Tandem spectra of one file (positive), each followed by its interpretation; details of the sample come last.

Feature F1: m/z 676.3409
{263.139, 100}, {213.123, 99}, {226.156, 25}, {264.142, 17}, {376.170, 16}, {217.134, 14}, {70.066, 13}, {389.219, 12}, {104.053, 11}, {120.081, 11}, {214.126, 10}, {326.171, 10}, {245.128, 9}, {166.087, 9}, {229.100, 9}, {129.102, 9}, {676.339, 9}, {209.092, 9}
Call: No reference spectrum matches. No formula scored well. By mass alone: 166.087 C9H12NO2+, 120.081 C8H10N+. tR 267 s.

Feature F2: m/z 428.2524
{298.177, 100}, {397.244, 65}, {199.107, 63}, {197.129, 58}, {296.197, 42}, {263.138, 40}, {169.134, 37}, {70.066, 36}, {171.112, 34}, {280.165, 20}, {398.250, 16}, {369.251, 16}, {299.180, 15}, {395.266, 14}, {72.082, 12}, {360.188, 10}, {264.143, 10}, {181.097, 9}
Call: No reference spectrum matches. No formula scored well. By mass alone: 169.134 C9H17N2O+. tR 267 s.

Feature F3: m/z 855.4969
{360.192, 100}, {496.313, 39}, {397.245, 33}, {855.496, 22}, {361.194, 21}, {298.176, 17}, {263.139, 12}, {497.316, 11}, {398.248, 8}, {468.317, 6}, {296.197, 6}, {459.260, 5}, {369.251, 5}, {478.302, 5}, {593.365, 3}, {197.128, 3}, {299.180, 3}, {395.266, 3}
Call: Tentatively CC(C)C(NC(=O)C(NC(=O)C1CCCN1C(=O)C(N)C(C)O)C(C)C)C(=O)NC(C(=O)N1CCCC1C(=O)N1CCCC1C(=O)NC(Cc1ccccc1)C(=O)O)C(C)C or a related isomer (C43H66N8O10, [M+H]+). Class: Polypeptides. Estimated probability 0.60. tR 267 s.
Candidates for C43H66N8O10 [M+H]+, with the chance of each: 0.60 CC(C)C(NC(=O)C(NC(=O)C1CCCN1C(=O)C(N)C(C)O)C(C)C)C(=O)NC(C(=O)N1CCCC1C(=O)N1CCCC1C(=O)NC(Cc1ccccc1)C(=O)O)C(C)C | 0.40 other
Peaks: m/z 263.139 C14H19N2O3+ | m/z 296.197 C15H26N3O3+ | m/z 298.176 C14H24N3O4+ | m/z 360.192 C19H26N3O4+ | m/z 468.317 C22H46NO9+ | m/z 855.496 C43H67N8O10+ (precursor)

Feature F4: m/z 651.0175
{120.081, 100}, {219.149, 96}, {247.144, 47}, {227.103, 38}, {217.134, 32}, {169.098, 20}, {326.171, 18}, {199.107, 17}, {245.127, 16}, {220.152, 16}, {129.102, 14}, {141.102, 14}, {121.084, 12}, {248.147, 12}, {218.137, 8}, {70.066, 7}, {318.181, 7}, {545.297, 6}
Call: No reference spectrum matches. No formula scored well. By mass alone: 169.098 C8H13N2O2+, 120.081 C8H10N+. Commonly read as 120.081 (phenylalanine immonium), though other structures fit. tR 268 s.

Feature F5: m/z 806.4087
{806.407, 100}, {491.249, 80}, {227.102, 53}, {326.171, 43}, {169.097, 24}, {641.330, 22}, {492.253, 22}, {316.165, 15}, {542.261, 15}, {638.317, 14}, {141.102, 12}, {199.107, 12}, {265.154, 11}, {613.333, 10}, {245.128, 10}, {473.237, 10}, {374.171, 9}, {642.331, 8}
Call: Likely CC(N)C(=O)N1CCCC1C(=O)NC(Cc1ccccc1)C(=O)N1CCCC1C(=O)NC(CCC(=O)O)C(=O)NC(C(=O)NC(Cc1ccccc1)C(=O)O)C(C)C or a close isomer (C41H55N7O10, [M+H]+). Class: Carboxylic acids and derivatives. Estimated probability 0.74. tR 271 s.
Candidates for C41H55N7O10 [M+H]+, with the chance of each: 0.74 CC(N)C(=O)N1CCCC1C(=O)NC(Cc1ccccc1)C(=O)N1CCCC1C(=O)NC(CCC(=O)O)C(=O)NC(C(=O)NC(Cc1ccccc1)C(=O)O)C(C)C | 0.26 other
Peaks: m/z 141.102 C7H13N2O+ | m/z 169.097 C8H13N2O2+ | m/z 199.107 C9H15N2O3+ | m/z 227.102 C10H15N2O4+ | m/z 245.128 C14H17N2O2+ | m/z 265.154 C14H21N2O3+ | m/z 316.165 C15H20N6O2+• | m/z 326.171 C15H24N3O5+ | m/z 374.171 C19H24N3O5+ | m/z 491.249 C24H35N4O7+ | m/z 542.261 C27H36N5O7+ | m/z 613.333 C31H45N6O7+ | m/z 638.317 C33H44N5O8+ | m/z 641.330 C32H45N6O8+ | m/z 806.407 C41H56N7O10+ (precursor)

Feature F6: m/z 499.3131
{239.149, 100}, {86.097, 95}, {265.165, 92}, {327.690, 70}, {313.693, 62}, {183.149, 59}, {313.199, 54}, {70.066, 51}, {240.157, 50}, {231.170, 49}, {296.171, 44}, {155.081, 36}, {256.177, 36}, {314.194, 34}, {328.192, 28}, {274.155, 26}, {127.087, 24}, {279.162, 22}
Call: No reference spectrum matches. No formula scored well. By mass alone: 155.081 C7H11N2O2+, 127.087 C6H11N2O+, 86.097 C5H12N+. Commonly read as 86.097 (leucine or isoleucine immonium), though other structures fit. tR 271 s.

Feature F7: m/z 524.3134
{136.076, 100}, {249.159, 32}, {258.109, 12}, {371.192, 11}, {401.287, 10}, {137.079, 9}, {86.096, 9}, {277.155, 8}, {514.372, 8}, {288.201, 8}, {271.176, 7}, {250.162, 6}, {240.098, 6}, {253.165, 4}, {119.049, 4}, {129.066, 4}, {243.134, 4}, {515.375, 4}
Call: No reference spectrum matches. No formula scored well. By mass alone: 136.076 C8H10NO+, 86.096 C5H12N+. Commonly read as 136.076 (tyrosine immonium), though other structures fit. tR 272 s.

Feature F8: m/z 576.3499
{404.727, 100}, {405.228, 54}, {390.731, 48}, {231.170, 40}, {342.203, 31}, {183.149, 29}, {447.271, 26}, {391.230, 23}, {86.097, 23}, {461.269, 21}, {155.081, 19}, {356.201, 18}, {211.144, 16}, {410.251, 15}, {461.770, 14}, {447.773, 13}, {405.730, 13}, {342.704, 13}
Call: Best ion formula, uncertain: C28H46N7O6+. The call may need more than this one scan. Estimated probability 0.72. tR 272 s.
Peaks: m/z 86.097 C5H12N+ | m/z 155.081 C7H11N2O2+ | m/z 183.149 C10H19N2O+ | m/z 211.144 C11H19N2O2+ | m/z 231.170 C11H23N2O3+ | m/z 391.230 C15H31N6O6+ | m/z 405.228 C23H33O6+ | m/z 410.251 C18H32N7O4+ | m/z 447.271 C22H35N6O4+

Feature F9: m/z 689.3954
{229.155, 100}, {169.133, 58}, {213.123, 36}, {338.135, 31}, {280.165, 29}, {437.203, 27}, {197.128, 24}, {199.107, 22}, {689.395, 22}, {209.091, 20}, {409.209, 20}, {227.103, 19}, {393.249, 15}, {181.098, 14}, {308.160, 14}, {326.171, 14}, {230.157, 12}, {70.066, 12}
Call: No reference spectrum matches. No formula scored well. tR 272 s.

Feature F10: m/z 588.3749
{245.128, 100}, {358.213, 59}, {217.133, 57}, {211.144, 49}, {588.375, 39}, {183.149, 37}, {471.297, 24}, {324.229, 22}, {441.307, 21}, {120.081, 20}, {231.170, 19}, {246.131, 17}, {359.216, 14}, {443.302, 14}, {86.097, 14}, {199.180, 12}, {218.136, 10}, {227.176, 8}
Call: Tentatively CCC(C)C(NC(=O)C1CCCN1C(=O)C(N)Cc1ccccc1)C(=O)NC(CC(C)C)C(=O)NC(C(=O)O)C(C)C or a related isomer (C31H49N5O6, [M+H]+). Class: Polypeptides. Estimated probability 0.52. tR 274 s.
Candidates for C31H49N5O6 [M+H]+, with the chance of each: 0.15 CCC(C)C(NC(=O)C(NC(=O)C1CCCN1C(=O)C(N)Cc1ccccc1)C(C)CC)C(=O)NC(C(=O)O)C(C)C | 0.04 CCC(C)C(NC(=O)C1CCCN1C(=O)C(N)Cc1ccccc1)C(=O)NC(CC(C)C)C(=O)NC(C(=O)O)C(C)C | 0.81 other
Peaks: m/z 86.097 C5H12N+ | m/z 120.081 C8H10N+ | m/z 183.149 C10H19N2O+ | m/z 199.180 C11H23N2O+ | m/z 211.144 C11H19N2O2+ | m/z 217.133 C13H17N2O+ | m/z 227.176 C12H23N2O2+ | m/z 231.170 C11H23N2O3+ | m/z 245.128 C14H17N2O2+ | m/z 324.229 C17H30N3O3+ | m/z 358.213 C20H28N3O3+ | m/z 441.307 C22H41N4O5+ | m/z 443.302 C25H39N4O3+ | m/z 471.297 C26H39N4O4+ | m/z 588.375 C31H50N5O6+ (precursor)

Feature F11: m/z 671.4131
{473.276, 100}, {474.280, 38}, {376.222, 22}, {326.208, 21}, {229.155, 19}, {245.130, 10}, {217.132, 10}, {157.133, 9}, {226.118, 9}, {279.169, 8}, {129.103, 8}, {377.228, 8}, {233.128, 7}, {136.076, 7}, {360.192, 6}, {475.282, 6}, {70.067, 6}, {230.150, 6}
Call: Tentatively CC(C)CC(NC(=O)C(Cc1ccccc1)NC(=O)C1CCCN1C(=O)C1CCCN1C(=O)C(NC(=O)C(N)C(C)C)C(C)C)C(=O)O or a related isomer (C35H54N6O7, [M+H]+). Estimated probability 0.50. tR 274 s.
Candidates for C35H54N6O7 [M+H]+, with the chance of each: 0.25 CC(C)CC(NC(=O)C(Cc1ccccc1)NC(=O)C1CCCN1C(=O)C1CCCN1C(=O)C(NC(=O)C(N)C(C)C)C(C)C)C(=O)O | 0.04 CCC(C)C(NC(=O)C(Cc1ccccc1)NC(=O)C1CCCN1C(=O)C1CCCN1C(=O)C(NC(=O)C(N)C(C)C)C(C)C)C(=O)O (in silico) | 0.71 other
Peaks: m/z 129.103 C6H13N2O+ | m/z 136.076 C8H10NO+ | m/z 157.133 C8H17N2O+ | m/z 226.118 C10H16N3O3+ | m/z 229.155 C11H21N2O3+ | m/z 230.150 C10H20N3O3+ | m/z 233.128 C13H17N2O2+ | m/z 326.208 C16H28N3O4+ | m/z 360.192 C19H26N3O4+ | m/z 376.222 C18H28N6O3+• | m/z 473.276 C25H37N4O5+

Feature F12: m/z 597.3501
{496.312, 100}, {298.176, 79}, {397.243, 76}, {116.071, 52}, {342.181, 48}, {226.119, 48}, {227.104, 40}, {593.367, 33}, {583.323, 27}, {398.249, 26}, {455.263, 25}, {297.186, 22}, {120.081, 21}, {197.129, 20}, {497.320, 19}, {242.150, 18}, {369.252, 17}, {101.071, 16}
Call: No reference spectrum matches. No formula scored well. By mass alone: 120.081 C8H10N+, 116.071 C5H10NO2+, 101.071 C4H9N2O+. Commonly read as 120.081 (phenylalanine immonium), though other structures fit. tR 283 s.

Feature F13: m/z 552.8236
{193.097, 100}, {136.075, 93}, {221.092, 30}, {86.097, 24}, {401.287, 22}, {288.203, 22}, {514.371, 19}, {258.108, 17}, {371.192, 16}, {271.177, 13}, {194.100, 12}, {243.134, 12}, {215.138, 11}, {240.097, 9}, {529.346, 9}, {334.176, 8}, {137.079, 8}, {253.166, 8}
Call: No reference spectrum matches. No formula scored well. By mass alone: 136.075 C8H10NO+, 86.097 C5H12N+. Commonly read as 136.075 (tyrosine immonium), 86.097 (leucine or isoleucine immonium), though other structures fit. tR 285 s.

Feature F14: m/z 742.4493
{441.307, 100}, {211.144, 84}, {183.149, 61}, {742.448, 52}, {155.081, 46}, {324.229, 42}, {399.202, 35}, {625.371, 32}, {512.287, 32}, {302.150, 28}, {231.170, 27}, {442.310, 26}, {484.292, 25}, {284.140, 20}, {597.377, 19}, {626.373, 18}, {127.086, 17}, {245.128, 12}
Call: Tentatively CCC(C)C(NC(=O)C(NC(=O)C1CCCN1C(=O)C(Cc1ccccc1)NC(=O)C1CCCN1C(=O)CN)C(C)CC)C(=O)NC(C(=O)O)C(C)C or a related isomer (C38H59N7O8, [M+H]+). Class: Polypeptides. Estimated probability 0.52. tR 285 s.
Candidates for C38H59N7O8 [M+H]+, with the chance of each: 0.42 CCC(C)C(NC(=O)C(NC(=O)C1CCCN1C(=O)C(Cc1ccccc1)NC(=O)C1CCCN1C(=O)CN)C(C)CC)C(=O)NC(C(=O)O)C(C)C | 0.12 CCC(C)C(NC(=O)C1CCCN1C(=O)C(Cc1ccccc1)NC(=O)C1CCCN1C(=O)CN)C(=O)NC(CC(C)C)C(=O)NC(C(=O)O)C(C)C | 0.46 other
Peaks: m/z 127.086 C6H11N2O+ | m/z 155.081 C7H11N2O2+ | m/z 183.149 C10H19N2O+ | m/z 211.144 C11H19N2O2+ | m/z 231.170 C11H23N2O3+ | m/z 245.128 C14H17N2O2+ | m/z 284.140 C16H18N3O2+ | m/z 302.150 C16H20N3O3+ | m/z 324.229 C17H30N3O3+ | m/z 441.307 C22H41N4O5+ | m/z 484.292 C26H38N5O4+ | m/z 512.287 C27H38N5O5+ | m/z 597.377 C32H49N6O5+ | m/z 625.371 C33H49N6O6+ | m/z 742.448 C38H60N7O8+ (precursor)

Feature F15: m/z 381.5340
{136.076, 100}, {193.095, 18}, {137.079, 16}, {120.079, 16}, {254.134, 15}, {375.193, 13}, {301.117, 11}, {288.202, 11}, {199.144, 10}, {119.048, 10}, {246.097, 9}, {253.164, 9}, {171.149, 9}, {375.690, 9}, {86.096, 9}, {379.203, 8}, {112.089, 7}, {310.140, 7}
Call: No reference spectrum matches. No formula scored well. By mass alone: 136.076 C8H10NO+, 86.096 C5H12N+. Commonly read as 136.076 (tyrosine immonium), though other structures fit. tR 285 s.

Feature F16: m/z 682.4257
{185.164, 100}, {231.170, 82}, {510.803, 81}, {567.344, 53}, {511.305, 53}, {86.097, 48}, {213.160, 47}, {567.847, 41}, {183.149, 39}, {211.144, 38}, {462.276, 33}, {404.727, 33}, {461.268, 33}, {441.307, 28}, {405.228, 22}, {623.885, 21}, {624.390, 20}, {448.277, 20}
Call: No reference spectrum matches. No formula scored well. tR 286 s.

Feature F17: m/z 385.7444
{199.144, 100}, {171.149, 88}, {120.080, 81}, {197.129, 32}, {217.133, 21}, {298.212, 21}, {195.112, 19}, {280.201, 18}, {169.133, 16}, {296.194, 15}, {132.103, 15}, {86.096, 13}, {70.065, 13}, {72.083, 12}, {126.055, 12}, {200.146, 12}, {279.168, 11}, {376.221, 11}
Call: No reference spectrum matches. No formula scored well. By mass alone: 171.149 C9H19N2O+, 126.055 C6H8NO2+, 86.096 C5H12N+, 70.065 C4H8N+. tR 287 s.

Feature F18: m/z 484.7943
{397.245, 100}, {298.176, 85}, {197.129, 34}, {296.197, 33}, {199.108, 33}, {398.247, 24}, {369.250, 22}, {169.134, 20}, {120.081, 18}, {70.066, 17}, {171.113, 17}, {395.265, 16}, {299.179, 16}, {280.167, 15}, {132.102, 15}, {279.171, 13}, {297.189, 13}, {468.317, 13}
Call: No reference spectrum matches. No formula scored well. By mass alone: 171.113 C8H15N2O2+, 169.134 C9H17N2O+, 132.102 C6H14NO2+, 120.081 C8H10N+. Commonly read as 120.081 (phenylalanine immonium), though other structures fit. tR 291 s.

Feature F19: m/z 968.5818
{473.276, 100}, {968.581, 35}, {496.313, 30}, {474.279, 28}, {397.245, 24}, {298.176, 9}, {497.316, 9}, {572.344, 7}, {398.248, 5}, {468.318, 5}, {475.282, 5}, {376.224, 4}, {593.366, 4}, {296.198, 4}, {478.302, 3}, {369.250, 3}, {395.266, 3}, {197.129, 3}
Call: Tentatively CC(C)CC(NC(=O)C(Cc1ccccc1)NC(=O)C1CCCN1C(=O)C1CCCN1C(=O)C(NC(=O)C(NC(=O)C(NC(=O)C1CCCN1C(=O)C(N)C(C)O)C(C)C)C(C)C)C(C)C)C(=O)O or a related isomer (C49H77N9O11, [M+H]+). Class: Polypeptides. Estimated probability 0.51. tR 292 s.
Candidates for C49H77N9O11 [M+H]+, with the chance of each: 0.38 CC(C)CC(NC(=O)C(Cc1ccccc1)NC(=O)C1CCCN1C(=O)C1CCCN1C(=O)C(NC(=O)C(NC(=O)C(NC(=O)C1CCCN1C(=O)C(N)C(C)O)C(C)C)C(C)C)C(C)C)C(=O)O | 0.62 other
Peaks: m/z 298.176 C14H24N3O4+ | m/z 397.245 C19H33N4O5+ | m/z 968.581 C49H78N9O11+ (precursor)

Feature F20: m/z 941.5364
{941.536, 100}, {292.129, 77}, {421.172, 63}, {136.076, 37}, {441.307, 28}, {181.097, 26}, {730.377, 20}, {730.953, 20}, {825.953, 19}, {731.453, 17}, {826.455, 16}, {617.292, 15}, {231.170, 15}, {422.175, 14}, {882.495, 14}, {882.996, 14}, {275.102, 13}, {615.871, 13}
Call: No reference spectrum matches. No formula scored well. By mass alone: 136.076 C8H10NO+. Commonly read as 136.076 (tyrosine immonium), though other structures fit. tR 293 s.

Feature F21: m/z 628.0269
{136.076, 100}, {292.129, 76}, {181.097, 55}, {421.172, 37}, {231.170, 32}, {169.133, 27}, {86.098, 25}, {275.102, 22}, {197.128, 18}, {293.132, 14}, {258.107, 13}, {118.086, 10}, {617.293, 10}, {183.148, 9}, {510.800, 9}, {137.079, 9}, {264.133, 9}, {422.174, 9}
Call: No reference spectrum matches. No formula scored well. By mass alone: 169.133 C9H17N2O+, 136.076 C8H10NO+, 118.086 C5H12NO2+. Commonly read as 136.076 (tyrosine immonium), though other structures fit. tR 293 s.

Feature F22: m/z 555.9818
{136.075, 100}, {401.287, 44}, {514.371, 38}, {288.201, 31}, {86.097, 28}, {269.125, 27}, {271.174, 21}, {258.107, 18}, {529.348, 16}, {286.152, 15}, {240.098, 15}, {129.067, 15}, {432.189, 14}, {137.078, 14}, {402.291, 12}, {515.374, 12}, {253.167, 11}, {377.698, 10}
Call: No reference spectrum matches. No formula scored well. By mass alone: 136.075 C8H10NO+. Commonly read as 136.075 (tyrosine immonium), though other structures fit. tR 297 s.

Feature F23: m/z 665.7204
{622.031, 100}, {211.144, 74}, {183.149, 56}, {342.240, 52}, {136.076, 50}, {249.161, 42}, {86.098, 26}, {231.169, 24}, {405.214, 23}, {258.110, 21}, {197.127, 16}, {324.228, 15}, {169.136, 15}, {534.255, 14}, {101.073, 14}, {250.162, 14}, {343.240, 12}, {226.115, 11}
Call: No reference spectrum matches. No formula scored well. By mass alone: 136.076 C8H10NO+. Commonly read as 136.076 (tyrosine immonium), though other structures fit. tR 298 s.

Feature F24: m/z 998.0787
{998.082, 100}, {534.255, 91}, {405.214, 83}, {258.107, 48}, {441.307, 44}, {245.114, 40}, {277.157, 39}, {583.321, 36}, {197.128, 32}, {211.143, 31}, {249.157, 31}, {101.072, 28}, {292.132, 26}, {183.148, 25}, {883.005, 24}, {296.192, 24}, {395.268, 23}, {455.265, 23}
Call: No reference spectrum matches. No formula scored well. tR 298 s.

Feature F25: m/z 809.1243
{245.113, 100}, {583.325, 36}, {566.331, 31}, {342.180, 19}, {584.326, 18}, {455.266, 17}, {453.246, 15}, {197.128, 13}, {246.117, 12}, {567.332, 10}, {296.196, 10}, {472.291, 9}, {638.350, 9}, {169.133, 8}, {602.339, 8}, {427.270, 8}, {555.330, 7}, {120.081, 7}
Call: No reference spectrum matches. No formula scored well. By mass alone: 169.133 C9H17N2O+, 120.081 C8H10N+. tR 299 s.

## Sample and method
Source given for the study: food metagenome
Mass spectrometer: maXis
Method: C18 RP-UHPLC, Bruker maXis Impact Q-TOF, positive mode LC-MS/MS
Extract: ethanol
Material: food and beverage
Dataset: Global Foodomics dataset 3500
